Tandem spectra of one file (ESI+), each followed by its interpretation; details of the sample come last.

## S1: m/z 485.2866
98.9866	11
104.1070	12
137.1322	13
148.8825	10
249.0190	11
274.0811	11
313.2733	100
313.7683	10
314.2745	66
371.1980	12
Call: Likely the lipid LPG 16:0 (C22H45O9P, [M+H]+). It comes off at 420 s.
Annotated peaks: 371.1980 C19H32O5P+; 313.2733 C19H37O3+; 137.1322 C10H17+

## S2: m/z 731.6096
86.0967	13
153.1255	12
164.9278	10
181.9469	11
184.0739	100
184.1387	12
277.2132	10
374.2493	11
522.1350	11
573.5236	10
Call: Ion formula probably C41H84N2O6P+. A better scan would help confirm this. It comes off at 491 s.
Annotated peaks: 184.0739 C5H15NO4P+; 86.0967 C5H12N+

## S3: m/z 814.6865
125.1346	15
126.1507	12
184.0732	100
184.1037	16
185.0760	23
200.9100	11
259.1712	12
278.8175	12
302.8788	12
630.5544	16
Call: Ion formula probably C47H94N2O6P+. The selected precursor is its M+1 isotope peak. It comes off at 530 s.

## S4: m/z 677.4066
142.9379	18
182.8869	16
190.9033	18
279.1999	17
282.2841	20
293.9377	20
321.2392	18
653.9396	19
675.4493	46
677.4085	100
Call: No annotation. It comes off at 636 s.

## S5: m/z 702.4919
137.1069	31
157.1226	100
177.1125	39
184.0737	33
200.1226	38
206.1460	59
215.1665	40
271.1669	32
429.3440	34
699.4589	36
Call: Low-mass fragments fit 157.1226 C9H17O2+, 137.1069 C8H13N2+. It comes off at 644 s.

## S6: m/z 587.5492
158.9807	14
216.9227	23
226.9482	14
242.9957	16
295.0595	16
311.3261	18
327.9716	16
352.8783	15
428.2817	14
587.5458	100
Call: Likely inorganic or metal-containing ion. It comes off at 741 s.

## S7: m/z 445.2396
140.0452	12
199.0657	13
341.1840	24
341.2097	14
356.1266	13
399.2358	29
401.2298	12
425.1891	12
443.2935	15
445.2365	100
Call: Precursor loses CH2O2 to 399.2358. Low-mass fragments fit 140.0452 C5H6N3O2+. It comes off at 745 s.

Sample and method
Source: Mus musculus
Instrument: maXis
Study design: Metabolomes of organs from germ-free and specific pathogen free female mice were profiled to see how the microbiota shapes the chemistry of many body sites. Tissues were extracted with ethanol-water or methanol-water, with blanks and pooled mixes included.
Sample metadata: genotype: germ free; sex: female; method: extraction ethanol-water (9:1); C18 positive ESI; health: healthy; extract: ethanol-water (9:1)
Dataset: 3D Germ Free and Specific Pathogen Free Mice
